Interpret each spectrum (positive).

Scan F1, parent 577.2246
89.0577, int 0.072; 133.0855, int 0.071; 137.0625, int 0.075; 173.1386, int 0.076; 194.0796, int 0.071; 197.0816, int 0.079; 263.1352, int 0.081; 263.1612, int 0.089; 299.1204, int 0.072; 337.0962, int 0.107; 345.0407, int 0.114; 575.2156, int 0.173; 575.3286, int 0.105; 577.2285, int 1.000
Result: Best ion formula, uncertain: C27H38NaO12+. A better scan would help confirm this. Observed at 182 s.

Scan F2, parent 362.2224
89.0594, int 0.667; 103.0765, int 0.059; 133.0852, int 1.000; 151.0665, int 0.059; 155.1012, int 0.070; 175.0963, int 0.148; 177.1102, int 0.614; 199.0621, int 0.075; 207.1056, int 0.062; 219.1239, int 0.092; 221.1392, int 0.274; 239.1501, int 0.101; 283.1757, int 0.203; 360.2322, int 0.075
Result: Small ions: 103.0765 C5H11O2+, 89.0594 C4H9O2+. Possible markers: 89.0594 (polyethylene glycol unit). Observed at 189 s.

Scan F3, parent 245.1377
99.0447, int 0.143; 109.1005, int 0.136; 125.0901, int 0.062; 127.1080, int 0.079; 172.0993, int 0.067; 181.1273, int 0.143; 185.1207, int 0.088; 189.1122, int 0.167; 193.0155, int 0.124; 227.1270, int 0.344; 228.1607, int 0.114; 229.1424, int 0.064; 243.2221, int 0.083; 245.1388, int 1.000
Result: Best ion formula, uncertain: C12H21O5+. Observed at 181 s.

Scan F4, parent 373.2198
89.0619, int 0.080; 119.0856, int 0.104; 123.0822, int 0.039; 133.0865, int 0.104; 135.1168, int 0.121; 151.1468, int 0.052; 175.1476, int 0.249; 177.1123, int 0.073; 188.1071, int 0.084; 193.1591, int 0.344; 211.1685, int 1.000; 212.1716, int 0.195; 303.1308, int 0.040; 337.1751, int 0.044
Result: [M+H]+ of C19H32O7; a weak lead is CC1=C(CCC(C)OC2OC(CO)C(O)C(O)C2O)C(C)(C)CC(=O)C1 or something close to it. Likely class: Fatty Acyls. Confidence 0.52. Observed at 187 s.
Peak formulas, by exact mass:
  119.0856 C9H11+
  133.0865 C6H13O3+
  135.1168 C10H15+
  151.1468 C11H19+
  175.1476 C13H19+ loss of C6H14O7
  177.1123 C8H17O4+ loss of C11H16O3
  193.1591 C13H21O+ loss of C6H12O6
  211.1685 C13H23O2+ loss of C6H10O5
Possible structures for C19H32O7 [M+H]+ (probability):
  52% CC1=C(CCC(C)OC2OC(CO)C(O)C(O)C2O)C(C)(C)CC(=O)C1
  48% none of these

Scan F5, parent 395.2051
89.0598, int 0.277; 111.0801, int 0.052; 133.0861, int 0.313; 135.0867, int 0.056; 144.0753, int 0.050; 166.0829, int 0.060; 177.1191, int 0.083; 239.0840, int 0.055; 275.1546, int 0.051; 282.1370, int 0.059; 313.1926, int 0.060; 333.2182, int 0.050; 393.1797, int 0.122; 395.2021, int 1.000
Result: Ion formula C19H32NaO7+; adduct and structure open. This ion alone may not settle the call. Observed at 188 s.

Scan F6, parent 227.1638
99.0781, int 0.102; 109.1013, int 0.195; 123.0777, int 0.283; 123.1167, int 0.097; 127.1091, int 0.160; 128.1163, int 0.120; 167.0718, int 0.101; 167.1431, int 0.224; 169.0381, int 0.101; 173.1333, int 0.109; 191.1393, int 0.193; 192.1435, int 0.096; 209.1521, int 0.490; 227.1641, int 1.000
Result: C13H23O3+; most likely C13H22O3 as [M+H]+. No structure assigned. Observed at 179 s.

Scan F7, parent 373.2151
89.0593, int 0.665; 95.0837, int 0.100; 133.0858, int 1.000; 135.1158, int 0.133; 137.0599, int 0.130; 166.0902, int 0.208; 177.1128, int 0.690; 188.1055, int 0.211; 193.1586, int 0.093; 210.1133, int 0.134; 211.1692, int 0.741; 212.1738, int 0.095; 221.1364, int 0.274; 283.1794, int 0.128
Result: Formula candidates: C18H33N2O4S+ (90% of fragment height). Small ions: 89.0593 C4H9O2+. Possible markers: 89.0593 (polyethylene glycol unit). Observed at 189 s.

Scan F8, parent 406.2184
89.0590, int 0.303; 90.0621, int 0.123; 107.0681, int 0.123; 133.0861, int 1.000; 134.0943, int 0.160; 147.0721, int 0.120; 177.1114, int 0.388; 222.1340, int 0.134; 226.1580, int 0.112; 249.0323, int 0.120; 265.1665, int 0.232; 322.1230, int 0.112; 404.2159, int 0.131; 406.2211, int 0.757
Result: Small ions: 89.0590 C4H9O2+. Possible markers: 89.0590 (polyethylene glycol unit). Observed at 192 s.

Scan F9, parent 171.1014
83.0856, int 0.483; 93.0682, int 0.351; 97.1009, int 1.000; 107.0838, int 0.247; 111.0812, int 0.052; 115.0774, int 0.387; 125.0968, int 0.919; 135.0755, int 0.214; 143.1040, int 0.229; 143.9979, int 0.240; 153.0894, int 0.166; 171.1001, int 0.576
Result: Ion formula C9H15O3+; adduct and structure open. A better scan would help confirm this. Confidence 0.98. Observed at 186 s.
Peak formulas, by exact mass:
  83.0856 C6H11+ loss of C3H4O3
  97.1009 C7H13+ loss of C2H2O3
  111.0812 C7H11O+ loss of C2H4O2
  125.0968 C8H13O+ loss of CH2O2
  171.1001 C9H15O3+ precursor

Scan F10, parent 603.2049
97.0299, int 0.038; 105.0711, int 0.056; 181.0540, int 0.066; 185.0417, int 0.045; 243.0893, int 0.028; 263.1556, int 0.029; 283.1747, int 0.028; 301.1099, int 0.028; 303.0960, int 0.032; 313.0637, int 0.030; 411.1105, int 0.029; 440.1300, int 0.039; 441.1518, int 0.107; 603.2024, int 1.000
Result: Best ion formula, uncertain: C28H36NaO13+. Observed at 185 s.

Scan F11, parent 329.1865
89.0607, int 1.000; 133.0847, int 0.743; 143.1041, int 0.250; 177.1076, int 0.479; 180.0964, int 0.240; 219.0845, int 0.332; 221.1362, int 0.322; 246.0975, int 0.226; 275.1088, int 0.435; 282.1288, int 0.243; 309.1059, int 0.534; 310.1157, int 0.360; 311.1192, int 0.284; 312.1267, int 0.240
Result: Best ion formula, uncertain: C19H25N2O3+. A better scan would help confirm this. Much of the strong signal is not assigned to this ion. Observed at 182 s.

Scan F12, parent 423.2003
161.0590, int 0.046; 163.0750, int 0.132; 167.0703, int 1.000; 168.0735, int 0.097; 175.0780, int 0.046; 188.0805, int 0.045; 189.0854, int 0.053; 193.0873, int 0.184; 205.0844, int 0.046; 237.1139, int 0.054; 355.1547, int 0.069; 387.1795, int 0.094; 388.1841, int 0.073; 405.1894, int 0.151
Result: Tentatively 5,5'-Dimethoxysecoisolariciresinol, COc1cc(CC(CO)C(CO)Cc2cc(OC)c(O)c(OC)c2)cc(OC)c1O (C22H30O8, [M+H]+). Likely class: Dibenzylbutane lignans. Confidence 0.55. Observed at 182 s.
Peak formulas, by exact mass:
  161.0590 C10H9O2+
  163.0750 C10H11O2+
  167.0703 C9H11O3+
  205.0844 C12H13O3+
  355.1547 C21H23O5+ loss of CH8O3
  387.1795 C22H27O6+ loss of 2 H2O
  405.1894 C22H29O7+ loss of H2O
Possible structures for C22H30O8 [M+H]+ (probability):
  55% 5,5'-Dimethoxysecoisolariciresinol, COc1cc(CC(CO)C(CO)Cc2cc(OC)c(O)c(OC)c2)cc(OC)c1O
  45% none of these

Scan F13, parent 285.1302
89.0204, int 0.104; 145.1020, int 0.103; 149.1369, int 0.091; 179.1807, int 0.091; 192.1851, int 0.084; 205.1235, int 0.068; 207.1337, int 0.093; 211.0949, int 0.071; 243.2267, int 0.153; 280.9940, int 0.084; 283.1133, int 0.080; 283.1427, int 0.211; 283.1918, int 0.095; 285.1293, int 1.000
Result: Best ion formula, uncertain: C12H22NaO6+. This ion alone may not settle the call. Observed at 181 s.

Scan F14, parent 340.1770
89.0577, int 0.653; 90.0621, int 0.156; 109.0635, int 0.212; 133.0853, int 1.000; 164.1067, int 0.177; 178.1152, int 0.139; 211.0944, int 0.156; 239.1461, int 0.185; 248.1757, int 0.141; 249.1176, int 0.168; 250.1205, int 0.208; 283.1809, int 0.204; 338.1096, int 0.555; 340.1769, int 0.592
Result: Best ion formula, uncertain: C14H30NO6S+. A better scan would help confirm this. Observed at 182 s.

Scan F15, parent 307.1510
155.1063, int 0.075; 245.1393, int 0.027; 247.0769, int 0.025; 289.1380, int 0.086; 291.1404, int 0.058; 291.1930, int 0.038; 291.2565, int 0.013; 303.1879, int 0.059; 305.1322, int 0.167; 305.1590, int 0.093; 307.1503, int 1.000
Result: Best ion formula, uncertain: C15H24NaO5+. A better scan would help confirm this. Observed at 189 s.

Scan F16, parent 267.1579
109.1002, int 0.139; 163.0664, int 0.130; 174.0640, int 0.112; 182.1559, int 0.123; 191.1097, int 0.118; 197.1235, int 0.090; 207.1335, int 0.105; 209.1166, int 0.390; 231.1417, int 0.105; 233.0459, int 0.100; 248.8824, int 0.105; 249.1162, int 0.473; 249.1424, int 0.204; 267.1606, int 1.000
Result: C15H23O4+; most likely C15H22O4 as [M+H]+. No structure assigned. Much of the strong signal is not assigned to this ion. Observed at 189 s.

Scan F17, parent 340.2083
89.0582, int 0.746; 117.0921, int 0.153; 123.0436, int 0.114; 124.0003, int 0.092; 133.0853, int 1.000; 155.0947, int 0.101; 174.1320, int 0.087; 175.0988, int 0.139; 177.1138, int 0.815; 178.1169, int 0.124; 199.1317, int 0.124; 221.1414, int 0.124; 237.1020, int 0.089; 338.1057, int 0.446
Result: Best ion formula, uncertain: C18H30NO5+. A better scan would help confirm this. Confidence 0.72. Observed at 186 s.
Peak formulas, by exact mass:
  117.0921 C6H13O2+
  123.0436 C7H7O2+
  199.1317 C11H19O3+ loss of C7H11NO2

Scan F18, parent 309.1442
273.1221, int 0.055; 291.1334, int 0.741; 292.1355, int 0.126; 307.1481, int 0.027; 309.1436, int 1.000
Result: C15H21N2O5+; most likely C15H20N2O5 as [M+H]+. No structure assigned. A better scan would help confirm this. Confidence 0.78. Observed at 191 s.
Peak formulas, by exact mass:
  273.1221 C15H17N2O3+ loss of 2 H2O
  291.1334 C15H19N2O4+ loss of H2O
  309.1436 C15H21N2O5+ precursor

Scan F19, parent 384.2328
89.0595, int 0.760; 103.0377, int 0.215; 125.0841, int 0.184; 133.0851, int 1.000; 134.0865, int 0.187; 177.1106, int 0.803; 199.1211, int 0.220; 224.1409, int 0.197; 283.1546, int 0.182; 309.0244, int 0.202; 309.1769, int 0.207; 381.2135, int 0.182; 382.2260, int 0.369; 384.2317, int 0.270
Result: Small ions: 103.0377 C4H7O3+, 89.0595 C4H9O2+. Possible markers: 89.0595 (polyethylene glycol unit). Observed at 193 s.

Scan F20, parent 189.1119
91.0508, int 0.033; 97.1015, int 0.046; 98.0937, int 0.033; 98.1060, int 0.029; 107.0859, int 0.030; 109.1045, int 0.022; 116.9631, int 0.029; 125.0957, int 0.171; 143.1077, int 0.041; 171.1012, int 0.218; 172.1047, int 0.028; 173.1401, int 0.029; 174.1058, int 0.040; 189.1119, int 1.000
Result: Tentatively Azelaic acid, O=C(O)CCCCCCCC(=O)O (C9H16O4, [M+H]+). Confidence 0.65. Observed at 187 s.
Peak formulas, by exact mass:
  97.1015 C7H13+ loss of C2H4O4
  107.0859 C8H11+ loss of CH6O4
  125.0957 C8H13O+ loss of CH2O2 + H2O
  143.1077 C8H15O2+ loss of CH2O2
  171.1012 C9H15O3+ loss of H2O
  189.1119 C9H17O4+ precursor
Possible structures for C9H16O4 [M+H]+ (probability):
  65% Azelaic acid, O=C(O)CCCCCCCC(=O)O
  35% none of these

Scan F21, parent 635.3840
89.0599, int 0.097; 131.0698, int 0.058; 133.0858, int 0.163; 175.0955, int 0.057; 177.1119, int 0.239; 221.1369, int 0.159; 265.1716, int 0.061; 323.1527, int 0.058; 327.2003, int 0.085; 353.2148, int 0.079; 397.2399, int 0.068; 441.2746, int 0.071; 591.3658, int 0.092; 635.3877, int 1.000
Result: Likely HO-PEG14-OH, OCCOCCOCCOCCOCCOCCOCCOCCOCCOCCOCCOCCOCCOCCO (C28H58O15, [M+H]+). Likely class: Organooxygen compounds. Confidence 0.83. Observed at 182 s.
Peak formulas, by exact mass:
  89.0599 C4H9O2+ (*CCOCCO)
  131.0698 C6H11O3+
  133.0858 C6H13O3+ (*CCOCCOCCO)
  175.0955 C8H15O4+
  177.1119 C8H17O4+ (*CCOCCOCCOCCO)
  221.1369 C10H21O5+ (*CCOCCOCCOCCOCCO)
  327.2003 C14H31O8+ (*OCCOCCOCCOCCOCCOCCOCCO)
  353.2148 C16H33O8+ (*CCOCCOCCOCCOCCOCCOCCOCCO)
  397.2399 C18H37O9+ (*CCOCCOCCOCCOCCOCCOCCOCCOCCO)
  635.3877 C28H59O15+ precursor
Possible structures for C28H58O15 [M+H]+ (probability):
  83% HO-PEG14-OH, OCCOCCOCCOCCOCCOCCOCCOCCOCCOCCOCCOCCOCCOCCO
  17% none of these

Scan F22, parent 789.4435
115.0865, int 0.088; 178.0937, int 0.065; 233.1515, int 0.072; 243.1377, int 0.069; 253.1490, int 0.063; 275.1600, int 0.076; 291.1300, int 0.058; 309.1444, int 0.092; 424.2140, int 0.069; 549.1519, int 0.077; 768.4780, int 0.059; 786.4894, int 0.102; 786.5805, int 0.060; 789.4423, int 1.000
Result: Best ion formula, uncertain: C34H70NaO18+. This ion alone may not settle the call. Observed at 193 s.

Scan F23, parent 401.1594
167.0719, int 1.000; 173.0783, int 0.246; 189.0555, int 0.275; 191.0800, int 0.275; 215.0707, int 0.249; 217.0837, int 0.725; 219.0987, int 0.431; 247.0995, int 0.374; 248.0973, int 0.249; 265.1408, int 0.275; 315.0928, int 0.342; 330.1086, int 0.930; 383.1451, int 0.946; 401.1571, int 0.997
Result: Ion formula C22H25O7+; adduct and structure open. A better scan would help confirm this. Much of the strong signal is not assigned to this ion. Observed at 185 s.

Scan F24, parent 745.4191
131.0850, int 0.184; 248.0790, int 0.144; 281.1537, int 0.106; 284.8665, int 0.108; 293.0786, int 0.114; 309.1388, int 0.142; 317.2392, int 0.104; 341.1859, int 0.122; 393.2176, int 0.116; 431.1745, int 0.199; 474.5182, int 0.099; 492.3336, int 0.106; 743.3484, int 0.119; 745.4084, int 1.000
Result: Likely HO-PEG16-OH, OCCOCCOCCOCCOCCOCCOCCOCCOCCOCCOCCOCCOCCOCCOCCOCCO (C32H66O17, [M+Na]+). This ion alone may not settle the call. Confidence 0.70. Observed at 191 s.
Peak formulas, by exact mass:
  131.0850 C10H11+
  281.1537 C19H21O2+
  431.1745 C16H31O13+

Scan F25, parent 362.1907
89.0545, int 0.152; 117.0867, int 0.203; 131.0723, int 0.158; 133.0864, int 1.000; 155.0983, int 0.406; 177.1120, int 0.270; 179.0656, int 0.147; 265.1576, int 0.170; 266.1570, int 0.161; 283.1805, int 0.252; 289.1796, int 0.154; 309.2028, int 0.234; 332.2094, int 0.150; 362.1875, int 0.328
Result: Best ion formula, uncertain: C18H29NNaO5+. This ion alone may not settle the call. Observed at 186 s.

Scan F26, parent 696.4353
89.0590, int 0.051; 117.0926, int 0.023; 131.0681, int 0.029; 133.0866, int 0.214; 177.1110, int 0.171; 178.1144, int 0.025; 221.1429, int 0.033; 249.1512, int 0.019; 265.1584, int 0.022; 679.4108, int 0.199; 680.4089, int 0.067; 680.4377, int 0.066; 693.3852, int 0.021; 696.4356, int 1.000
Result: Best ion formula, uncertain: C30H66NO16+. Confidence 0.84. Observed at 185 s.
Peak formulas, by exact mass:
  89.0590 C4H9O2+
  133.0866 C6H13O3+
  177.1110 C8H17O4+
  265.1584 C19H21O+
  679.4108 C30H63O16+ loss of NH3
  680.4089 C29H62NO16+ loss of CH4
  696.4356 C30H66NO16+ precursor

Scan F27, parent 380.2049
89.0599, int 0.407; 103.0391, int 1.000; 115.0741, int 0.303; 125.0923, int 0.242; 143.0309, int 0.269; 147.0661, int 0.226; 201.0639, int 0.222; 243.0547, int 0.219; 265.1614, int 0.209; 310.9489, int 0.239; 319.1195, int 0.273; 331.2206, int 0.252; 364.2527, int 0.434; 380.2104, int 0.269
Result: Best ion formula, uncertain: C20H30NO6+. A better scan would help confirm this. Observed at 191 s.

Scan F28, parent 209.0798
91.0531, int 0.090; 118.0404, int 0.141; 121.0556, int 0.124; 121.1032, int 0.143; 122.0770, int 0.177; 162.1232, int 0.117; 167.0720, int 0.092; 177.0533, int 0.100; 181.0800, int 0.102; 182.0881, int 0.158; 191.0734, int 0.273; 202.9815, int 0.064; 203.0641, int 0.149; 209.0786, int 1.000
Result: C11H13O4+; most likely C11H12O4 as [M+H]+. No structure assigned. Observed at 185 s.

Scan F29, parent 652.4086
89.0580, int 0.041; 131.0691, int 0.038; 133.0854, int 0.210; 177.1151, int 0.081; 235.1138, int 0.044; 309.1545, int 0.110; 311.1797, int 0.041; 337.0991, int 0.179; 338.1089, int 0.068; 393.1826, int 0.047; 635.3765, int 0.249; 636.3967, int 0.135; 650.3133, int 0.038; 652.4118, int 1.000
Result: Best ion formula, uncertain: C28H62NO15+. Observed at 180 s.

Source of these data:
Sample origin: Homo sapiens
Acquired on: maXis
Preparation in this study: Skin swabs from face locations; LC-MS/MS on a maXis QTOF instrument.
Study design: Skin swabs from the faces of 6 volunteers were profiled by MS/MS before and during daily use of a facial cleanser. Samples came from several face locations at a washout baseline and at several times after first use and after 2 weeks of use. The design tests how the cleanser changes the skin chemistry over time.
Sample: treatment: Colgate facial cleanser; time: day 1, 8 hours after first use; material: facial skin swab
Study: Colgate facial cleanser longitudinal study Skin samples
Tags: Facial cleanser, skin, temporal
